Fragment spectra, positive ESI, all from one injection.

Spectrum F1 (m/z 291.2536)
(81.0706,7) "C6H9+"; (85.1016,34) "C6H13+"; (89.0599,100); (94.0822,5); (95.0864,10) "C7H11+"; (133.0876,21); (146.0620,20); (149.0250,23); (151.0982,20); (162.9984,5); (184.8920,30); (224.8838,8); (230.1577,9); (231.1588,8); (237.1145,8); (249.1882,20); (250.1901,7); (267.7619,5)
Call: [M+H]+ of C16H34O4; a weak lead is 2-[2-(2-decoxyethoxy)ethoxy]ethanol, CCCCCCCCCCOCCOCCOCCO or something close to it. Class: Organooxygen compounds. Eluted at 313 s.
Structure candidates for C16H34O4 [M+H]+, most likely first: 2-[2-(2-decoxyethoxy)ethoxy]ethanol, CCCCCCCCCCOCCOCCOCCO, p=0.65; other, p=0.35

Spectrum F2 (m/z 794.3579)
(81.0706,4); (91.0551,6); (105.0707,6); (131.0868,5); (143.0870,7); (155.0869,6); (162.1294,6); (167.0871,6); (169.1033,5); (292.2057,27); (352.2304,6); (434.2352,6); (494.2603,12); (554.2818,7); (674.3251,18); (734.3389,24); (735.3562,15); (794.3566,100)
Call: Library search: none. No formula scored well. Neutral losses: C2H4O2 to 734.3389. Small ions: 105.0707 C8H9+, 91.0551 C7H7+, 81.0706 C6H9+. Eluted at 301 s.

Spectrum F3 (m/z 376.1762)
(91.0551,6) "C7H7+"; (93.0707,8) "C7H9+"; (105.0336,11) "C7H5O+ benzoyl"; (117.0709,6) "C9H9+"; (149.0598,100) "C9H9O2+ (piece *CCOC(=O)c1ccccc1)"; (150.0632,10); (335.1528,10); (337.1098,8)
Call: Likely Triethylene glycol dibenzoate, O=C(OCCOCCOCCOC(=O)c1ccccc1)c1ccccc1 (C20H22O6, [M+NH4]+). Class: Benzene and substituted derivatives. Eluted at 301 s.
Structure candidates for C20H22O6 [M+NH4]+, most likely first: Triethylene glycol dibenzoate, O=C(OCCOCCOCCOC(=O)c1ccccc1)c1ccccc1, p=0.78; other, p=0.22

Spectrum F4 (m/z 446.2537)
(105.0709,4) "C8H9+"; (107.0862,9) "C8H11+"; (119.0856,67) "C9H11+"; (120.0900,5); (121.1020,5) "C9H13+"; (133.1012,100) "C10H13+"; (134.1056,8); (135.0806,35) "C9H11O+"; (149.0978,9); (170.0835,7); (184.8922,6); (342.2334,19)
Call: Ion C25H36NO6+, likely [M+NH4]+ of C25H32O6; structure open. Eluted at 299 s.
Structure candidates for C25H32O6 [M+NH4]+, most likely first: Cc1ccc(C2OC3COC(c4ccc(C(C)C)cc4)OC3C(C(O)CO)O2)cc1C, p=0.12; Cc1ccc(C2OCC3OC(c4ccc(C(C)C)cc4)OC(C(O)CO)C3O2)cc1C, p=0.04; other, p=0.84

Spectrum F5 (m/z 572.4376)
(83.0867,4); (85.1023,24); (87.0448,8) "C4H7O2+"; (89.0607,100) "C4H9O2+"; (107.0715,5); (116.9097,4); (117.0926,6); (119.0856,42) "C9H11+"; (133.0860,57) "C6H13O3+"; (134.0901,6); (177.1147,19) "C11H15NO+•"; (229.2193,8); (234.7435,4); (260.1685,10); (273.2480,6); (281.2605,5); (302.1996,4); (380.2145,6)
Call: Ion C28H62NO10+, likely [M+NH4]+ of C28H58O10; structure open. A better scan would help confirm this. Eluted at 310 s.
Structure candidates for C28H58O10 [M+NH4]+, most likely first: CCCCCCCCCCOCCOCCOCCOCCOCCOCCOCCOCCOCCO, p=0.43; other, p=0.57

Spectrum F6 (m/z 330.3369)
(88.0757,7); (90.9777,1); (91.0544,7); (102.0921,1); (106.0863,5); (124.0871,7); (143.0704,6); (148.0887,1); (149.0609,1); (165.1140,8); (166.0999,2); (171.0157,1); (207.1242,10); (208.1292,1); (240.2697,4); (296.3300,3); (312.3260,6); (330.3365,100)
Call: Composition C20H44NO2+; not identified further. A better scan would help confirm this. Eluted at 313 s.

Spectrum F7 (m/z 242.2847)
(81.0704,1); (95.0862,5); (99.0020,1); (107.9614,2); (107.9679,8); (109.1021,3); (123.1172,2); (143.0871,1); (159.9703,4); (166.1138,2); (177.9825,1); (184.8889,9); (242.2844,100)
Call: Tentative composition C16H36N+. A better scan would help confirm this. Eluted at 308 s.

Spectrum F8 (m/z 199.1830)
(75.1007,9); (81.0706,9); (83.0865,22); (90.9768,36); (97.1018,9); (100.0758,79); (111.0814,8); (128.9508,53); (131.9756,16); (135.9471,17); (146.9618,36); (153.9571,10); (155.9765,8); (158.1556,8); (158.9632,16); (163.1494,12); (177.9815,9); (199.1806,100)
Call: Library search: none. No formula scored well. Small ions: 97.1018 C7H13+, 81.0706 C6H9+. Eluted at 306 s.

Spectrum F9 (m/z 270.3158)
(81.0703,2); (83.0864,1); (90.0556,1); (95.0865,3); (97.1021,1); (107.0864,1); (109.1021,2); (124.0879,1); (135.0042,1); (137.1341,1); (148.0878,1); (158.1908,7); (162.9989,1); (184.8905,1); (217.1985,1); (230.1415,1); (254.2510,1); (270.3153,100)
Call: Composition C18H40N+; not identified further. Eluted at 309 s.

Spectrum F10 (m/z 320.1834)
(89.0604,2); (122.1059,2); (182.1200,3); (184.8905,4); (216.1786,2); (225.8368,2); (260.1624,10) "C14H23NNaO2+"; (279.0985,2); (320.1830,100) "C16H27NNaO4+ precursor"
Call: Ion C16H27NNaO4+, likely [M+Na]+ of C16H27NO4; structure open. Eluted at 302 s.
Structure candidates for C16H27NO4 [M+Na]+, most likely first: 3-oxo-C12 homoserine lactone, CCCCCCCCCC(=O)CC(=O)NC1CCOC1=O, p=0.18; CCCCCC(=O)OC1CC2CC(OC(C)=O)C(C1)N2C, p=0.05; other, p=0.77

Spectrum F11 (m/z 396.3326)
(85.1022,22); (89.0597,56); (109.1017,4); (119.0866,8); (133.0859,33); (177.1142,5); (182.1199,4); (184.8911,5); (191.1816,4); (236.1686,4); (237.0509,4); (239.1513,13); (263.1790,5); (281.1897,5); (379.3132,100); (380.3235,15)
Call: Composition C20H46NO6+; not identified further. A better scan would help confirm this. Eluted at 313 s.

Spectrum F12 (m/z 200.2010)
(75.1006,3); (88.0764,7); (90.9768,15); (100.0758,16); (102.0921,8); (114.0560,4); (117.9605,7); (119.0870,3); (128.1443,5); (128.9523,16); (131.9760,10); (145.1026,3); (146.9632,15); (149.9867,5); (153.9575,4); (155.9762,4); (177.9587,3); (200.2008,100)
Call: Ion C12H26NO+, likely [M+H]+ of C12H25NO; structure open. Eluted at 305 s.

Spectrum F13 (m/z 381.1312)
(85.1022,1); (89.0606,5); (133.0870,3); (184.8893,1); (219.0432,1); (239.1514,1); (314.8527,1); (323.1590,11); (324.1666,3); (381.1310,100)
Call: Tentative composition C20H22NaO6+. A better scan would help confirm this. Eluted at 301 s.

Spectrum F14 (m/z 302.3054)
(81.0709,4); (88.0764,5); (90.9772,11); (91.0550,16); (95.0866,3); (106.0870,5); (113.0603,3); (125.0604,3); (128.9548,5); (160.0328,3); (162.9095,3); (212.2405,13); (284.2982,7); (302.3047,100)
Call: Composition C18H40NO2+; not identified further. A better scan would help confirm this. Eluted at 306 s.

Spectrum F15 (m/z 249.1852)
(133.0650,3) "C9H9O+"; (137.0598,10) "C8H9O2+"; (193.1225,66) "C12H17O2+ (piece *c1cc(C(C)=O)cc(C(C)(C)C)c1O)"; (194.1258,10); (249.1850,100) "C16H25O2+ precursor"
Call: Likely 3',5'-Bis(tert-butyl)-4'-hydroxyacetophenone, CC(=O)c1cc(C(C)(C)C)c(O)c(C(C)(C)C)c1 (C16H24O2, [M+H]+). Eluted at 312 s.
Structure candidates for C16H24O2 [M+H]+, most likely first: 3',5'-Bis(tert-butyl)-4'-hydroxyacetophenone, CC(=O)c1cc(C(C)(C)C)c(O)c(C(C)(C)C)c1, p=0.86; 1-(3,5-dibutyl-4-hydroxyphenyl)ethanone, CCCCc1cc(C(C)=O)cc(CCCC)c1O, p=0.04; other, p=0.10

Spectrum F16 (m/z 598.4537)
(81.0706,8) "C6H9+"; (87.0449,6) "C4H7O2+"; (89.0605,10) "C4H9O2+"; (90.9774,5); (97.0656,8) "C6H9O+"; (99.0814,25) "C6H11O+"; (115.0754,39) "C6H11O2+"; (117.0922,23); (137.8696,5); (157.1227,100) "C9H17O2+"; (175.1348,11) "C12H17N+•"; (200.9536,5); (308.1569,5); (359.4058,5)
Call: Ion C30H64NO10+, likely [M+NH4]+ of C30H60O10; structure open. Class: Organooxygen compounds. Eluted at 310 s.
Structure candidates for C30H60O10 [M+NH4]+, most likely first: C=CCOCC(C)OCC(C)OCC(C)OCC(C)OCC(C)OCC(C)OCC(C)OCC(C)OCC(C)O (in silico), p=0.16; C=CCOC(C)COC(C)COC(C)COC(C)COC(C)COC(C)COC(C)COC(C)COC(C)CO (in silico), p=0.04; 1,5,9,13,17,21,25,29,33,37-decaoxacyclotetracontane, C1COCCCOCCCOCCCOCCCOCCCOCCCOCCCOCCCOCCCOC1, p=0.03; other, p=0.77

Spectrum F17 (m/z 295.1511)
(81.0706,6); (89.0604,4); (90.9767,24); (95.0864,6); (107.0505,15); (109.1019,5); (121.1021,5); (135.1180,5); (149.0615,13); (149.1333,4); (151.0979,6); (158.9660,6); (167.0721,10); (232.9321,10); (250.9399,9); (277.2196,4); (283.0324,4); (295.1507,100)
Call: Tentative composition C14H24NaO5+. This ion alone may not settle the call. Eluted at 301 s.

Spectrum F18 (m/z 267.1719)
(90.9768,15); (95.0864,5) "C7H11+"; (98.9842,100) "H4O4P+"; (155.0490,5); (155.0723,8); (193.1250,5); (211.1330,22); (212.1398,4); (220.9067,8)
Call: Tentative composition C12H28O4P+. The call may need more than this one scan. Eluted at 311 s.
Structure candidates for C12H27O4P [M+H]+, most likely first: Tributyl phosphate, CCCCOP(=O)(OCCCC)OCCCC, p=0.49; Triisobutyl phosphate, CC(C)COP(=O)(OCC(C)C)OCC(C)C, p=0.04; other, p=0.47

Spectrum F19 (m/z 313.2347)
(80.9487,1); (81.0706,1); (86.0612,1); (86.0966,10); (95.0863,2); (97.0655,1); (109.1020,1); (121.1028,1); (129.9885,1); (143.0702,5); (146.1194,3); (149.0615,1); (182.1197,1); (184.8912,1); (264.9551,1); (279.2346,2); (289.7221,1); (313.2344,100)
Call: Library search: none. No formula scored well. Small ions: 109.1020 C8H13+, 97.0655 C6H9O+, 95.0863 C7H11+, 86.0966 C5H12N+, 81.0706 C6H9+. Eluted at 312 s.

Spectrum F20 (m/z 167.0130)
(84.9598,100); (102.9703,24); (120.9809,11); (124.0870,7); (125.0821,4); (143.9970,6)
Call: Likely inorganic or metal-containing ion. Eluted at 303 s.

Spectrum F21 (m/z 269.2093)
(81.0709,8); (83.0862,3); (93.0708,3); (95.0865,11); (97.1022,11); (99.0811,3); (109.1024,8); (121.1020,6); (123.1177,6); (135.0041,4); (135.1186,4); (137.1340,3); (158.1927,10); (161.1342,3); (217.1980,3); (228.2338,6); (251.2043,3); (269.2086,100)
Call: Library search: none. No formula scored well. Eluted at 313 s.

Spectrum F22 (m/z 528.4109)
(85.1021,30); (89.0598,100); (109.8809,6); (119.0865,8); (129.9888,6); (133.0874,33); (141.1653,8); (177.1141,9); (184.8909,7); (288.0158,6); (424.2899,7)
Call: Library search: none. No formula scored well. Small ions: 89.0598 C4H9O2+, 85.1021 C6H13+. Eluted at 311 s.

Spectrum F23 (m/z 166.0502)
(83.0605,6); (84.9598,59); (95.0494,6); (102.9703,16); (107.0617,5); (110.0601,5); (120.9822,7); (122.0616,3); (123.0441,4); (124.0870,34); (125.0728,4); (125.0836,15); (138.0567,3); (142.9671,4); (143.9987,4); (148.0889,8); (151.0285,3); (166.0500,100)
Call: Composition C8H8NO3+; not identified further. A better scan would help confirm this. Much of the strong signal is not assigned to this ion. Eluted at 313 s.

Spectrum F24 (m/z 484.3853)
(85.1013,27) "C6H13+"; (89.0598,100) "C4H9O2+"; (90.0636,5); (133.0860,61) "C6H13O3+"; (177.1146,16) "C11H15NO+•"; (226.1465,4); (229.2191,4); (273.2443,6); (447.3529,4); (467.3669,13); (468.3681,4)
Call: [M+NH4]+ of C24H50O8; a weak lead is CCCCCCCCCCOCCOCCOCCOCCOCCOCCOCCO or something close to it. Eluted at 311 s.
Structure candidates for C24H50O8 [M+NH4]+, most likely first: CCCCCCCCCCOCCOCCOCCOCCOCCOCCOCCO, p=0.64; other, p=0.36

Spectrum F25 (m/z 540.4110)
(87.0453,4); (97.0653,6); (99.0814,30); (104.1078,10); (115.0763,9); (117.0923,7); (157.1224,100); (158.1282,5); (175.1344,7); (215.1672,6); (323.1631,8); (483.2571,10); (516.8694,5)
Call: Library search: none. No formula scored well. Small ions: 157.1224 C9H17O2+, 104.1078 C5H14NO+, 97.0653 C6H9O+. Eluted at 302 s.

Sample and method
Species: Zea mays with Bacillus subtilis
Mass spectrometer: Q-Exactive
Preparation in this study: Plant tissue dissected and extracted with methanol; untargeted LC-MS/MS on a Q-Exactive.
Treatment: Bacillus subtilis inoculation
Material: corn plant tissue
Extract: methanol
Dataset: Corn-Bacillus Interaction V
Tags: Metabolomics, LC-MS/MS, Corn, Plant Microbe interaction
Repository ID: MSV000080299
